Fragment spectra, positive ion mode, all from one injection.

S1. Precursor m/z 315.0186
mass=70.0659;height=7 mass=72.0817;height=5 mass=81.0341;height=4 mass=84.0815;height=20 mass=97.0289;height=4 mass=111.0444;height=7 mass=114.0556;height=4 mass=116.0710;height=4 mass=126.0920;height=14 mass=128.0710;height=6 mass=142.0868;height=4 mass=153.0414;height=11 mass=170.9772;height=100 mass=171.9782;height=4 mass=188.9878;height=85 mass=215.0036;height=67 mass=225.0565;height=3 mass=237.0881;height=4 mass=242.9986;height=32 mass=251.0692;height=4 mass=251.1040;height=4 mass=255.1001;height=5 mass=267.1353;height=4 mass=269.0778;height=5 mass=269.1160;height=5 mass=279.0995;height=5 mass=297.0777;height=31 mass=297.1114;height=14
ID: Low-mass fragments fit 111.0444 C6H7O2+, 84.0815 C5H10N+, 70.0659 C4H8N+. Commonly read as 84.0815 (lysine or pipecolate immonium), though other structures fit. Formula: undetermined. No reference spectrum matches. RT 2.4 min.

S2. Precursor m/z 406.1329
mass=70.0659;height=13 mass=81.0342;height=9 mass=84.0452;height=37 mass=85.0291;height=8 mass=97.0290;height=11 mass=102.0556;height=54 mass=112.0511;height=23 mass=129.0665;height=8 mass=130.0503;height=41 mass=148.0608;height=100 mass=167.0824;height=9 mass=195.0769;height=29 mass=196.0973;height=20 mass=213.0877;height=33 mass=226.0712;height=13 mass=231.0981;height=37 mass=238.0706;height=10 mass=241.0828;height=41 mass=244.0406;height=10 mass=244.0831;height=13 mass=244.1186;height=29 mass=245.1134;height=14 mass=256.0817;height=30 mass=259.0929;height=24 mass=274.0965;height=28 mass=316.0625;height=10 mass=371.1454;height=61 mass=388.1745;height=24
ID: Precursor loses C6H12O6 to 226.0712. Low-mass fragments fit 167.0824 C8H11N2O2+, 130.0503 C5H8NO3+, 129.0665 C5H9N2O2+, 112.0511 C4H6N3O+, 102.0556 C4H8NO2+, 97.0290 C5H5O2+, 85.0291 C4H5O2+, 84.0452 C4H6NO+, 81.0342 C5H5O+, 70.0659 C4H8N+. Commonly read as 84.0452 (glutamate or glutamine fragment), though other structures fit. Formula: undetermined. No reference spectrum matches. RT 2.4 min.

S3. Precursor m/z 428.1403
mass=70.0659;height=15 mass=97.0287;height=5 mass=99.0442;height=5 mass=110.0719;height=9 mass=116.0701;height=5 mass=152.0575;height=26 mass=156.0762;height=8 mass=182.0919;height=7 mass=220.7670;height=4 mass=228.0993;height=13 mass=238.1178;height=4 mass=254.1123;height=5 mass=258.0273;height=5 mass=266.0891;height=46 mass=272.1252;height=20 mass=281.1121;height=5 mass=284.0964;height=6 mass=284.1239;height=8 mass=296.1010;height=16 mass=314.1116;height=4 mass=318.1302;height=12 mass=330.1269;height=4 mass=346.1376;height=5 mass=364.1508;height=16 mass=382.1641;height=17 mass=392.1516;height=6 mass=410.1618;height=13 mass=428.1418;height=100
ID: Precursor loses C6H10O5 to 266.0891. Low-mass fragments fit 110.0719 C5H8N3+, 99.0442 C5H7O2+, 97.0287 C5H5O2+, 70.0659 C4H8N+. Commonly read as 110.0719 (histidine immonium), 70.0659 (proline immonium), though other structures fit. Formula: undetermined. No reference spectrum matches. RT 2.4 min.

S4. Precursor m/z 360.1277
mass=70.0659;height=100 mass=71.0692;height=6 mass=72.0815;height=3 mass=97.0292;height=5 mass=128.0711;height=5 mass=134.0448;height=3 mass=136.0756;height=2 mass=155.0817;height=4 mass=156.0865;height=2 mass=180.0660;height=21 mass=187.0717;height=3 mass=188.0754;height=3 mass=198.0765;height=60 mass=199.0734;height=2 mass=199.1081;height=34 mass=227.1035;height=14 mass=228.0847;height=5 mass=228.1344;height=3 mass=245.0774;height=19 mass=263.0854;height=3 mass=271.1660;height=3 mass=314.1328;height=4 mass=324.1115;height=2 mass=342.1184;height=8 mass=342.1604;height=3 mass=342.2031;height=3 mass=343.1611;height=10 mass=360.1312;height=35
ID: Precursor loses C6H10O5 to 198.0765, C6H12O6 to 180.0660. Low-mass fragments fit 128.0711 C6H10NO2+, 70.0659 C4H8N+. Commonly read as 70.0659 (proline immonium), though other structures fit. Formula: undetermined. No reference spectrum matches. RT 2.4 min.

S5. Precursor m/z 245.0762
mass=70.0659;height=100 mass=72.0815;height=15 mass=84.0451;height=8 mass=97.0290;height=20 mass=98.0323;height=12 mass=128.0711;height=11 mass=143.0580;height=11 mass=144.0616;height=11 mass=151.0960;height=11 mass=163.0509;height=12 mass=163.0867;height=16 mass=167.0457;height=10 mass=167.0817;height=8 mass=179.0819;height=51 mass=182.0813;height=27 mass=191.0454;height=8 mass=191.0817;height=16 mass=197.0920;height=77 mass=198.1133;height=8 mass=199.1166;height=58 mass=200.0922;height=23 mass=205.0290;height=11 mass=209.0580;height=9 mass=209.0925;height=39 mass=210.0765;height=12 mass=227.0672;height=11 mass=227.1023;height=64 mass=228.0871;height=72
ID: Precursor loses H2O to 227.0672. Low-mass fragments fit 128.0711 C6H10NO2+, 97.0290 C5H5O2+, 84.0451 C4H6NO+, 72.0815 C4H10N+, 70.0659 C4H8N+. Commonly read as 70.0659 (proline immonium), though other structures fit. Formula: undetermined. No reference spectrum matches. RT 2.4 min.

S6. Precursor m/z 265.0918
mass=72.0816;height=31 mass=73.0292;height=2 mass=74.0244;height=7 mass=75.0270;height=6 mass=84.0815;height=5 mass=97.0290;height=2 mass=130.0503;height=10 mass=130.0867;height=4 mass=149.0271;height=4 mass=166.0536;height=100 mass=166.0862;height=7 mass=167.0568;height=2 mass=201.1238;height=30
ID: Low-mass fragments fit 130.0503 C5H8NO3+, 84.0815 C5H10N+, 74.0244 C2H4NO2+, 72.0816 C4H10N+. Formula: undetermined. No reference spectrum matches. RT 2.4 min.

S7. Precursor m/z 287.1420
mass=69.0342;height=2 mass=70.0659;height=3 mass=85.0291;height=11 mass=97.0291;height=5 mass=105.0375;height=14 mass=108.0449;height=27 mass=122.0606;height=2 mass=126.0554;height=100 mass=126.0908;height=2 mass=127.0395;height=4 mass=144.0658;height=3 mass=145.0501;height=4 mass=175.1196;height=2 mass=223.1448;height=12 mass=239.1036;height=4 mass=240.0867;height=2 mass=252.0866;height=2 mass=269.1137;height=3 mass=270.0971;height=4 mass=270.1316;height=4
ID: Ranked ion formulas (unconfirmed): C13H23N2O3S+ (70% of fragment height). If right, neutral C13H22N2O3S, [M+H]+. Under C13H23N2O3S+: assigned ions: 223.1448 C12H19N2O2+, 127.0395 C6H7O3+, 126.0554 C6H8NO2+, 108.0449 C6H6NO+, 105.0375 C4H9OS+, 97.0291 C5H5O2+, 85.0291 C4H5O2+. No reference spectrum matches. RT 2.4 min.

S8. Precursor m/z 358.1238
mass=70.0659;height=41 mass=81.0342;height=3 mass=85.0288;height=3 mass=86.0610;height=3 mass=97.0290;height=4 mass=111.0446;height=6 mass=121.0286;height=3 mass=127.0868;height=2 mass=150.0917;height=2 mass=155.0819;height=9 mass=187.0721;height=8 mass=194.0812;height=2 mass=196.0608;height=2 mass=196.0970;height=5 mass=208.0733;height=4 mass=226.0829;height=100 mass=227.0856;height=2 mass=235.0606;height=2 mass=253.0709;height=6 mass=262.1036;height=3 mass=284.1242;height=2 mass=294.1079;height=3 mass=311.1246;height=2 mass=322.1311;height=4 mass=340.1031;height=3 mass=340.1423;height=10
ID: Probably not a sample metabolite as such: calcium adduct ion, CaC14H26N2O4S+. RT 2.4 min.

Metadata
Source given for the study: cereal vinegar sediment (food)
Instrument: Q Exactive HF-X
Preparation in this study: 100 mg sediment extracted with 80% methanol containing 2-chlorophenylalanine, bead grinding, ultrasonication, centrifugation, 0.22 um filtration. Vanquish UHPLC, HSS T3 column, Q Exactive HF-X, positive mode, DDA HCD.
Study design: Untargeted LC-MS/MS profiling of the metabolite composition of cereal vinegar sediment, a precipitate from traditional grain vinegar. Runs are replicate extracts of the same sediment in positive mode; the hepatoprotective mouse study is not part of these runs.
Sample: method: positive mode, HSS T3, Q Exactive HF-X; material: cereal vinegar sediment; extract: 80% methanol
Study: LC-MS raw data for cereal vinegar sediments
